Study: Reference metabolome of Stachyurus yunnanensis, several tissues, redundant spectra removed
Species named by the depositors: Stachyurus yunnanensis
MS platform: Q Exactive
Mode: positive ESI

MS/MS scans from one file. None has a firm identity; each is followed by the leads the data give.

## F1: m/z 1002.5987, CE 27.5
strong (>30%): 79.0548 [C6H7+] 81.0705 [C6H9+] 91.0547 [C7H7+] 93.0703 [C7H9+] 95.0859 [C7H11+] 105.0702 [C8H9+] 107.0858 [C8H11+] 117.0700 [C9H9+] 119.0857 [C9H11+] 121.1013 [C9H13+] 131.0855 [C10H11+] 133.1011 [C10H13+] 145.1011 [C11H13+] 147.1167 [C11H15+] 159.1169 [C12H15+] 259.2056 [C18H27O+] 333.2421 [C21H33O3+] 513.3556 527.3731 607.4349 625.4440
medium (5-30%): 143.0853 [C11H11+]
Annotation: Best ion formula, uncertain: C51H88NO18+. (p = 0.63)

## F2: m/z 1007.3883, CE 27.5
strong (>30%): 515.1885 [C25H32NaO10+]
weak (<5%): 516.1934
Annotation: Best ion formula, uncertain: C50H64NaO20+. (p = 0.71)

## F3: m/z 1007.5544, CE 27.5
strong (>30%): 1007.5533 [C51H84NaO18+ (precursor)]
medium (5-30%): 405.1364 [C15H26NaO11+]
weak (<5%): 73.0291 [C3H5O2+] 79.0549 [C6H7+] 81.0341 [C5H5O+] 81.0704 [C6H9+] 85.0290 [C4H5O2+] 91.0395 [C3H7O3+] 91.0548 [C7H7+] 93.0705 [C7H9+] 95.0859 [C7H11+] 97.0289 [C5H5O2+] 101.0237 [C4H5O3+] 105.0701 [C8H9+] 107.0858 [C8H11+] 243.0836 [C9H16NaO6+] 333.2040 [C18H30NaO4+] 347.0945 [C12H20NaO10+] 535.2869 551.2785 697.3408 [C33H54NaO14+] 713.3338 [C33H54NaO15+]
Annotation: Best ion formula, uncertain: C51H84NaO18+. (p = 0.64)

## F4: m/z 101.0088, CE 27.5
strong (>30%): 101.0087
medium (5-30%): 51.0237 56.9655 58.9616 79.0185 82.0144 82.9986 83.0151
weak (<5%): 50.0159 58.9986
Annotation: Mass differences fit H2O to 82.9986, C2H2O to 58.9986, C3H6 to 58.9616.

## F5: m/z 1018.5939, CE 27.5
strong (>30%): 79.0549 [C6H7+] 81.0705 [C6H9+] 91.0547 [C7H7+] 93.0704 [C7H9+] 95.0497 [C6H7O+] 95.0860 [C7H11+] 105.0702 [C8H9+] 107.0859 [C8H11+] 119.0857 [C9H11+] 131.0856 [C10H11+] 133.1012 [C10H13+] 269.1745 [C15H25O4+] 275.2004 [C18H27O2+] 349.2374 [C21H33O4+] 543.3678
medium (5-30%): 81.0342 [C5H5O+] 117.0701 [C9H9+] 121.1014 [C9H13+] 135.1169 [C10H15+] 145.1012 [C11H13+] 449.2891 [C26H41O6+] 463.3052 [C27H43O6+]
Annotation: Best ion formula, uncertain: C51H88NO19+. (p = 0.56)

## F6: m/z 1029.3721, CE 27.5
strong (>30%): 1029.3701 [C52H62NaO20+ (precursor)]
medium (5-30%): 175.0364 [C8H8NaO3+] 205.0470 [C9H10NaO4+] 649.2245 [C33H38NaO12+]
weak (<5%): 137.0593 [C8H9O2+] 187.8214 188.0447 206.0514 219.0628 [C10H12NaO4+] 232.0718 385.1247 399.1425 [C20H24NaO7+] 415.1382 429.1555 [C23H25O8+] 440.1473 [C24H24O8+•] 452.1430 453.1525 [C23H26NaO8+] 619.2128 663.2411 [C34H40NaO12+] 682.7936 740.2381 859.8001
Annotation: Likely COc1cc(C(O)C(CO)Oc2ccc(C(O)C(CO)Oc3c(OC)cc(C4OCC5C(c6cc(OC)c(OC(CO)C(O)c7ccc(O)c(OC)c7)c(OC)c6)OCC45)cc3OC)cc2OC)ccc1O (C52H62O20, [M+Na]+). (p = 0.72).
Possible structures for C52H62O20 [M+Na]+ (probability): COc1cc(C(O)C(CO)Oc2ccc(C(O)C(CO)Oc3c(OC)cc(C4OCC5C(c6cc(OC)c(OC(CO)C(O)c7ccc(O)c(OC)c7)c(OC)c6)OCC45)cc3OC)cc2OC)ccc1O 72%; other 28%

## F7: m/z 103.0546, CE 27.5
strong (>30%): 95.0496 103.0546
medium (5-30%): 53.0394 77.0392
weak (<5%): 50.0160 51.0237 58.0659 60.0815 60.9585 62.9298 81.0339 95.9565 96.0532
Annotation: Ion formula C8H7+; adduct and structure open.

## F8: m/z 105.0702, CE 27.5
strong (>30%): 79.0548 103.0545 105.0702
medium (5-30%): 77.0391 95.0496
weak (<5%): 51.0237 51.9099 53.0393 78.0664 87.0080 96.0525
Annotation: Ion formula C8H9+; adduct and structure open.

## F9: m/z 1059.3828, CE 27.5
strong (>30%): 1059.3818 [C53H64NaO21+ (precursor)]
medium (5-30%): 175.0366 [C8H8NaO3+] 205.0471 [C9H10NaO4+] 218.0546 [C10H11NaO4+•] 232.0705 [C11H13NaO4+•] 415.1360 [C20H24NaO8+] 429.1519 [C21H26NaO8+] 649.2242 [C33H38NaO12+] 679.2354 [C34H40NaO13+]
weak (<5%): 203.0326 [C9H8NaO4+] 219.0637 [C10H12NaO4+] 231.0639 [C11H12NaO4+] 249.0740 [C11H14NaO5+] 427.1387 [C23H23O8+] 439.1388 [C24H23O8+] 440.1458 452.1438 [C23H25NaO8+•] 453.1530 [C23H26NaO8+] 661.2279 663.2375 [C25H43O20+] 693.2546 862.3002
Annotation: Best ion formula, uncertain: C53H64NaO21+. (p = 0.58).
Possible structures for C53H64O21 [M+Na]+ (probability): COc1cc(C(O)C(CO)Oc2ccc(C(O)C(CO)Oc3c(OC)cc(C4OCC5C(c6cc(OC)c(OC(CO)C(O)c7cc(OC)c(O)c(OC)c7)c(OC)c6)OCC45)cc3OC)cc2OC)ccc1O (in silico) 6%; COc1cc(C(O)C(CO)Oc2c(OC)cc(C(O)C(CO)Oc3c(OC)cc(C4OCC5C(c6cc(OC)c(OC(CO)C(O)c7ccc(O)c(OC)c7)c(OC)c6)OCC45)cc3OC)cc2OC)ccc1O (in silico) 5%; other 89%

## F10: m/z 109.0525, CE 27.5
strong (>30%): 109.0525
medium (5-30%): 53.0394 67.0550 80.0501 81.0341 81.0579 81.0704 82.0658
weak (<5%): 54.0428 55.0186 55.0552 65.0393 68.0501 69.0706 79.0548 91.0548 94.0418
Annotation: Mass differences fit CO to 81.0579. Low-mass fragments fit 81.0341 C5H5O+, 80.0501 C5H6N+, 79.0548 C6H7+, 67.0550 C5H7+, 65.0393 C5H5+.

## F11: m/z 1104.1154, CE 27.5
strong (>30%): 153.0181 [C7H5O4+] 277.0339 [C13H9O7+] 379.0078 407.0027 453.0082
medium (5-30%): 79.0184 [C5H3O+] 143.0338 [C6H7O4+] 231.0285 [C12H7O5+] 259.0235 [C13H7O6+] 303.0130 315.0706 [C13H15O9+] 323.0182 351.0130 363.0128 537.0292
weak (<5%): 171.0287 295.0230 297.0637 341.0284 387.0334 391.0074 767.0710
Annotation: Tentatively O=C(OC1C(OC(=O)c2cc(O)c(O)c(O)c2Oc2cc3c(=O)oc4c(O)c(O)cc5c(=O)oc(c2O)c3c45)C(O)OC2COC(=O)c3cc(O)c(O)c(O)c3-c3c(cc(O)c(O)c3O)C(=O)OC21)c1cc(O)c(O)c(O)c1 or a related isomer (C48H30O30, [M+NH4]+). Likely class: Tannins. (p = 0.52)

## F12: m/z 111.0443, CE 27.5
strong (>30%): 65.0394 [C5H5+] 111.0443 [C6H7O2+ (precursor)]
medium (5-30%): 55.0551 [C4H7+] 68.0266 69.0342 [C4H5O+] 83.0496 [C5H7O+] 93.0339 [C6H5O+] 96.0209 [C5H4O2+•]
weak (<5%): 53.0394 [C4H5+] 55.0186 [C3H3O+] 67.0548 [C5H7+] 68.0501 68.9977 [C3HO2+] 69.0454 69.0705 70.0655 70.9585 79.0186 [C5H3O+] 82.0658 83.0608 84.0813 93.0448
Annotation: Ion C6H7O2+, likely [M+H]+ of C6H6O2; structure open. (p = 0.82)

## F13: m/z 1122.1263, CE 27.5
strong (>30%): 259.0235 [C13H7O6+] 277.0339 [C13H9O7+] 427.0291 [C20H11O11+] 453.0083 471.0190 [C21H11O13+]
medium (5-30%): 153.0181 [C7H5O4+] 187.0386 [C11H7O3+] 215.0334 [C12H7O4+] 231.0284 [C12H7O5+] 260.0314 261.0392 [C13H9O6+] 287.0185 303.0131 328.9925 381.0233 397.0179 407.0026 429.0448 [C20H13O11+] 445.0394 [C20H13O12+] 597.0500 615.0604 935.0773 [C41H27O26+]
Annotation: Tentatively Platycaryanin A, O=C(OC1OC2COC(=O)c3cc(O)c(Oc4c(C(=O)O)cc(O)c(O)c4O)c(O)c3-c3c(cc(O)c(O)c3O)C(=O)OC2C2OC(=O)c3cc(O)c(O)c(O)c3-c3c(cc(O)c(O)c3O)C(=O)OC12)c1cc(O)c(O)c(O)c1 or a related isomer (C48H32O31, [M+NH4]+). Likely class: Tannins. (p = 0.52)

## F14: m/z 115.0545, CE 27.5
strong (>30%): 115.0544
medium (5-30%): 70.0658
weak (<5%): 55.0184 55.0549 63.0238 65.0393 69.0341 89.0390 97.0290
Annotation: Low-mass fragments fit 89.0390 C7H5+, 65.0393 C5H5+.

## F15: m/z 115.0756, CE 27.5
strong (>30%): 59.0500 [C3H7O+]
medium (5-30%): 55.0551 [C4H7+] 73.0655 [C4H9O+] 115.0756 [C6H11O2+ (precursor)]
weak (<5%): 60.0533 69.0342 69.0706 70.0659 87.0811
Annotation: Ion C6H11O2+, likely [M+H]+ of C6H10O2; structure open. (p = 0.83)

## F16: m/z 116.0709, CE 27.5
strong (>30%): 70.0659 [C4H8N+ pyrrolinium (proline/pyrrolidine immonium)]
medium (5-30%): 116.0709 [C5H10NO2+ (precursor)]
weak (<5%): 55.0551 56.0503 56.9657 68.0502 69.0342 71.0499 71.0692 74.9382 81.0342 84.0451 92.9486 98.0606 98.0717
Annotation: Likely Proline, O=C(O)C1CCCN1 (C5H9NO2, [M+H]+). Likely class: Carboxylic acids and derivatives. (p = 0.90).
Possible structures for C5H9NO2 [M+H]+ (probability): Proline, O=C(O)C1CCCN1 90%; other 10%

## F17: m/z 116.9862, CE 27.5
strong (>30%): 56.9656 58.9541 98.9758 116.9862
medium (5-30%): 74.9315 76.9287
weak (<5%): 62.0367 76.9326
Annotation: Reads as inorganic or metal-containing ion. (p = 0.80)

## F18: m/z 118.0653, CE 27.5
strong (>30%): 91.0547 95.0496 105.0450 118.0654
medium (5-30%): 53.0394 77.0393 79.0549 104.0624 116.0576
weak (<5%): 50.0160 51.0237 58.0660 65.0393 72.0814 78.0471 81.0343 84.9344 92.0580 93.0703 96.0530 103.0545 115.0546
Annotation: Mass differences fit HCN to 91.0547. Low-mass fragments fit 91.0547 C7H7+, 79.0549 C6H7+, 77.0393 C6H5+. Commonly read as 91.0547 (benzyl or tropylium), though other structures fit.

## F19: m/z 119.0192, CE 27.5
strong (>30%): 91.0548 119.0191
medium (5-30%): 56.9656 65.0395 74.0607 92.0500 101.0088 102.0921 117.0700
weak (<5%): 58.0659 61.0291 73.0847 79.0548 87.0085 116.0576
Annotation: Mass differences fit H2O to 101.0088.

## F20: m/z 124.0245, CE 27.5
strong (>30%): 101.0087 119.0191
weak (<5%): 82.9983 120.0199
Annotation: Probably not a sample metabolite as such: magnesium adduct ion, MgC4H6NO2+. (p = 0.91)

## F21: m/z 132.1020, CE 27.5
strong (>30%): 86.0970 [C5H12N+]
weak (<5%): 56.9655 57.0343 69.0706 [C5H9+] 70.0137 87.1003 132.1021 [C6H14NO2+ (precursor)]
Annotation: Likely Leucine, CC(C)CC(N)C(=O)O or a close isomer (C6H13NO2, [M+H]+). Likely class: Carboxylic acids and derivatives. (p = 0.81).
Possible structures for C6H13NO2 [M+H]+ (probability): Leucine, CC(C)CC(N)C(=O)O 81%; other 19%

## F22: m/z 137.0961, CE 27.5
strong (>30%): 67.0550 [C5H7+] 81.0706 [C6H9+] 94.0418 [C6H6O+•] 122.0365 137.0960 [C9H13O+ (precursor)]
medium (5-30%): 55.0551 [C4H7+] 65.0393 [C5H5+] 66.0472 69.0343 [C4H5O+] 79.0549 [C6H7+] 91.0548 [C7H7+] 93.0704 [C7H9+] 95.0498 [C6H7O+] 95.0860 [C7H11+] 107.0496 [C7H7O+] 107.0859 [C8H11+] 109.0653 [C7H9O+] 109.1015 [C8H13+] 111.0808 [C7H11O+]
weak (<5%): 55.0186 [C3H3O+] 119.0859 [C9H11+] 122.0729
Annotation: Ion C9H13O+, likely [M+H]+ of C9H12O; structure open. (p = 0.92).
Possible structures for C9H12O [M+H]+ (probability): Mesitol, Cc1cc(C)c(O)c(C)c1 40%; 2,4,4-trimethylcyclohexa-2,5-dien-1-one, CC1=CC(C)(C)C=CC1=O 20%; 2,3,6-Trimethylphenol, Cc1ccc(C)c(O)c1C 6%; 3,4,5-trimethylphenol, Cc1cc(O)cc(C)c1C 5%; 2,3,5-trimethylphenol, Cc1cc(C)c(C)c(O)c1 4%; other 25%
